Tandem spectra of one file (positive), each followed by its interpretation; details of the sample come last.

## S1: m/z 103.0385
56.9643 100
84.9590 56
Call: Tentative composition C4H7O3+. This spectrum alone may not be enough to confirm it. Much of the strong signal is not assigned to this ion. Eluted at 2 s.

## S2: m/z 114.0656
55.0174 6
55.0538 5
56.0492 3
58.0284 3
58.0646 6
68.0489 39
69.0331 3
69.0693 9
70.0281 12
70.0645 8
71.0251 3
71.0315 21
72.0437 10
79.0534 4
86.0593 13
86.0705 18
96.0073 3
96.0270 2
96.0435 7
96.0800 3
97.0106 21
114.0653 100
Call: C4H8N3O+; most likely C4H7N3O as [M+H]+. No structure assigned. Eluted at 2 s.

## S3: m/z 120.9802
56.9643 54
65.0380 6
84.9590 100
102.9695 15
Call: Likely calcium adduct ion: CaCH5O4+. Confidence 0.56. Eluted at 3 s.

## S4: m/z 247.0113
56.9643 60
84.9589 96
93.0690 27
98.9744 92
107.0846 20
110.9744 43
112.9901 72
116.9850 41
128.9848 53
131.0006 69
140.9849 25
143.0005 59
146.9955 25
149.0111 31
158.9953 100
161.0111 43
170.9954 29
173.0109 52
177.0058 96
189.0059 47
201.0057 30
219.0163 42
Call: Likely calcium adduct ion: CaC8H10NO4Na+. Confidence 0.54. Eluted at 3 s.

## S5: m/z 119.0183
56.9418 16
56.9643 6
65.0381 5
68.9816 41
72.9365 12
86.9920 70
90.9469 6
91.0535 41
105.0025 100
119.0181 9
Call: Likely magnesium adduct ion: MgC2H7O4+. Confidence 0.87. Eluted at 3 s.

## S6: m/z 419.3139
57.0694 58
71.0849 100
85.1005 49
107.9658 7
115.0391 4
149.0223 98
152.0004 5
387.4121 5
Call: Formula candidates: C26H43O4+ 0.83. If right, neutral C26H42O4, [M+H]+. If C26H43O4+: fragment formulas: 149.0223 C8H5O3+, 85.1005 C6H13+, 71.0849 C5H11+, 57.0694 C4H9+. Eluted at 3 s.

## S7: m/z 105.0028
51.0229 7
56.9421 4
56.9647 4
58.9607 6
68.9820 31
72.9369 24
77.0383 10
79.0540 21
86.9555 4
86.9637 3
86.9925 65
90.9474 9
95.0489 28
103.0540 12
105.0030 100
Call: Neutral losses: H2O to 86.9925, 2 H2O to 68.9820. Eluted at 4 s.

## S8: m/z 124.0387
53.0382 8 C4H5+
54.0415 5
55.9340 4
68.0489 23 C4H6N+
69.9823 4
78.0332 14 C5H4N+
79.0364 4
79.0534 6
80.0488 37 C5H6N+
81.0521 62
82.0645 7
87.9928 8
96.0436 80 C5H6NO+
96.0800 11
97.0470 17
106.0034 11
106.0642 4
109.0513 4
112.0385 90
124.0384 100 C6H6NO2+ (precursor)
Call: C6H6NO2+; most likely C6H5NO2 as [M+H]+. No structure assigned. Confidence 0.81. Eluted at 4 s.

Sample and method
Mass spectrometer: Orbitrap Fusion Lumos
Run type: blank
Method: C18 HSS T3, positive mode
Title: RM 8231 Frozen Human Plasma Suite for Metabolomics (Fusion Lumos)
